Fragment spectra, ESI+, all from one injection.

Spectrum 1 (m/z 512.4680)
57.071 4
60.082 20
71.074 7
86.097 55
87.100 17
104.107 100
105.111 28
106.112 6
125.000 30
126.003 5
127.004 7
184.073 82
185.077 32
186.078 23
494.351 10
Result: Small ions: 104.107 C5H14NO+, 86.097 C5H12N+, 60.082 C3H10N+. Commonly read as 104.107 (choline), though other structures fit. No confident formula. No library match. Retention 6.9 min.

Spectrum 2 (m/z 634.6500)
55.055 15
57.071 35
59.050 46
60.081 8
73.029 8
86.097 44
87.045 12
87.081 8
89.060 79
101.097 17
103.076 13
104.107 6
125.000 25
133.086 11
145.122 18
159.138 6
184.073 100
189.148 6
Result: Small ions: 104.107 C5H14NO+, 89.060 C4H9O2+, 87.045 C4H7O2+, 86.097 C5H12N+, 73.029 C3H5O2+, 60.081 C3H10N+, 59.050 C3H7O+, 57.071 C4H9+, 55.055 C4H7+. Commonly read as 89.060 (polyethylene glycol unit), though other structures fit. No confident formula. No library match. Retention 7.0 min.

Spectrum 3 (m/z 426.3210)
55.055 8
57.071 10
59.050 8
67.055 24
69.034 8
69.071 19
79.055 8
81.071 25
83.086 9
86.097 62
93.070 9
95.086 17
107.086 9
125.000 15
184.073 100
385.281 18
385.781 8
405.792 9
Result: Small ions: 107.086 C8H11+, 95.086 C7H11+, 93.070 C7H9+, 86.097 C5H12N+, 83.086 C6H11+, 81.071 C6H9+, 79.055 C6H7+, 69.071 C5H9+, 67.055 C5H7+, 59.050 C3H7O+, 57.071 C4H9+, 55.055 C4H7+. No confident formula. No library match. Retention 7.0 min.

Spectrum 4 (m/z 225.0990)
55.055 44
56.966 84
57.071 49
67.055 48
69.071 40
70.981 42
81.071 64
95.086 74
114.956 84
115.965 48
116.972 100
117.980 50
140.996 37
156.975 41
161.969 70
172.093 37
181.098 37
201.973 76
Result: Likely inorganic or metal-containing ion. A better scan would help confirm this. Confidence 0.78. Retention 7.1 min.

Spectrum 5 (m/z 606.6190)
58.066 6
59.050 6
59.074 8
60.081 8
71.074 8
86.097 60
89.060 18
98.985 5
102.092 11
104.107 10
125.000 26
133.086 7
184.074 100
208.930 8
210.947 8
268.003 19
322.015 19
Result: Small ions: 104.107 C5H14NO+, 89.060 C4H9O2+, 86.097 C5H12N+, 60.081 C3H10N+, 59.050 C3H7O+, 58.066 C3H8N+. Commonly read as 89.060 (polyethylene glycol unit), though other structures fit. No confident formula. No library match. Retention 7.1 min.

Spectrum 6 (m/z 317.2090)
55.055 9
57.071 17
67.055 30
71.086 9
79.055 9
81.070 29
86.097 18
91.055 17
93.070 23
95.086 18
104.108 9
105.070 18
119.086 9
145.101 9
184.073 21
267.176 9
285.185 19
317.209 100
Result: Mass differences fit CH4O to 285.185. Small ions: 119.086 C9H11+, 105.070 C8H9+, 104.108 C5H14NO+, 95.086 C7H11+, 93.070 C7H9+, 91.055 C7H7+, 86.097 C5H12N+, 81.070 C6H9+, 79.055 C6H7+, 71.086 C5H11+, 67.055 C5H7+, 57.071 C4H9+, 55.055 C4H7+. Commonly read as 104.108 (choline), 91.055 (benzyl or tropylium), though other structures fit. Candidate ion formulas, none certain: C15H29N2O5+ 0.12. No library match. Retention 7.1 min.

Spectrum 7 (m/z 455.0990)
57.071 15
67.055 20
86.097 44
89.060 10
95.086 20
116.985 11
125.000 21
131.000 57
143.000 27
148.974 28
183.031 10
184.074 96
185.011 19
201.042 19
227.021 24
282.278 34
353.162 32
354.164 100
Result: Small ions: 95.086 C7H11+, 89.060 C4H9O2+, 86.097 C5H12N+, 67.055 C5H7+, 57.071 C4H9+. No confident formula. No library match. Retention 7.3 min.

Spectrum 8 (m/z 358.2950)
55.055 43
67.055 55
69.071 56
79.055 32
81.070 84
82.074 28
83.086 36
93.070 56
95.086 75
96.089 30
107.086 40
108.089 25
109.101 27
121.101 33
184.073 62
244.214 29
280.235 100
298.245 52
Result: Small ions: 121.101 C9H13+, 107.086 C8H11+, 95.086 C7H11+, 93.070 C7H9+, 83.086 C6H11+, 81.070 C6H9+, 79.055 C6H7+, 69.071 C5H9+, 67.055 C5H7+, 55.055 C4H7+. No confident formula. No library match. Retention 7.3 min.

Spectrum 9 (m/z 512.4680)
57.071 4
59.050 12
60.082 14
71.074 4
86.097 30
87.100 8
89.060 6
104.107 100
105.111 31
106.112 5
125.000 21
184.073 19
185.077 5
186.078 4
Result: Small ions: 104.107 C5H14NO+, 89.060 C4H9O2+, 86.097 C5H12N+, 60.082 C3H10N+, 59.050 C3H7O+. Commonly read as 104.107 (choline), though other structures fit. No confident formula. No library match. Retention 7.3 min.

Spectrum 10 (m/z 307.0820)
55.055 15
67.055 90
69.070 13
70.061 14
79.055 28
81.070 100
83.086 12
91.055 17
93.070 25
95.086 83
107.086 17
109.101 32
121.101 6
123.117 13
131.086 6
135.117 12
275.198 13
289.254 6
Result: Candidate ion formulas, none certain: C15H15O7+ 0.62. Under C15H15O7+: main product ions: 131.086 C10H11+, 107.086 C8H11+, 95.086 C7H11+, 93.070 C7H9+, 91.055 C7H7+, 81.070 C6H9+, 79.055 C6H7+, 69.070 C5H9+, 67.055 C5H7+, 55.055 C4H7+. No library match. Retention 7.4 min.

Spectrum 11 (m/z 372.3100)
67.055 40 C5H7+
79.055 34 C6H7+
81.070 51 C6H9+
93.070 48 C7H9+
95.086 39 C7H11+
105.070 21 C8H9+
107.086 31 C8H11+
121.101 42 C9H13+
131.086 21 C10H11+
133.101 22 C10H13+
135.117 30 C10H15+
145.101 22 C11H13+
255.174 30
273.185 68
287.200 38
291.195 28
305.211 70
323.222 100
Result: Best ion formula, uncertain: C21H42NO4+. A better scan would help confirm this. Confidence 0.86. Retention 7.4 min.

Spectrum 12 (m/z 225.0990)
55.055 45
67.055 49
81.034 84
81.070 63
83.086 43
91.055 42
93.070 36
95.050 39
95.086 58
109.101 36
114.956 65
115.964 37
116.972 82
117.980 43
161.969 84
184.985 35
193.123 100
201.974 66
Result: Likely inorganic or metal-containing ion. A better scan would help confirm this. Confidence 0.78. Retention 7.4 min.

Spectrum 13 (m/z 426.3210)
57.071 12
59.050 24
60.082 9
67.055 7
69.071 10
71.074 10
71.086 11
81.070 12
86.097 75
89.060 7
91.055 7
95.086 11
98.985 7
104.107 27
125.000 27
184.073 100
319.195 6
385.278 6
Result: Small ions: 104.107 C5H14NO+, 95.086 C7H11+, 91.055 C7H7+, 89.060 C4H9O2+, 86.097 C5H12N+, 81.070 C6H9+, 71.086 C5H11+, 69.071 C5H9+, 67.055 C5H7+, 60.082 C3H10N+, 59.050 C3H7O+, 57.071 C4H9+. Commonly read as 104.107 (choline), though other structures fit. No confident formula. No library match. Retention 7.5 min.

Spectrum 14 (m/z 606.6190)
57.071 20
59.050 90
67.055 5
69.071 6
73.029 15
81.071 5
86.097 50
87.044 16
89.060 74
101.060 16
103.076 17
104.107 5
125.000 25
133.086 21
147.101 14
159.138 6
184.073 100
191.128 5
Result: Small ions: 104.107 C5H14NO+, 89.060 C4H9O2+, 87.044 C4H7O2+, 86.097 C5H12N+, 73.029 C3H5O2+, 69.071 C5H9+, 59.050 C3H7O+, 57.071 C4H9+. Commonly read as 89.060 (polyethylene glycol unit), though other structures fit. No confident formula. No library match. Retention 7.6 min.

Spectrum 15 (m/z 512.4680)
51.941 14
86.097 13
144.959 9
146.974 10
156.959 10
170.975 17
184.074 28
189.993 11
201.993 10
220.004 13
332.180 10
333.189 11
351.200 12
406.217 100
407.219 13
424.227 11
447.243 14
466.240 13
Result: Best ion formula, uncertain: C31H62NO4+. The call may need more than this one scan. Much of the strong signal is not assigned to this ion. Retention 7.8 min.

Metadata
Sample origin: Papio
Instrument: Q Exactive
Preparation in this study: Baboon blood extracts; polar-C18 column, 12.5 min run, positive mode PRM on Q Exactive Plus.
Material: blood
Method: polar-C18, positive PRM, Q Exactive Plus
Study: Massive UTEP BB Pos PRM 04192019
Accession: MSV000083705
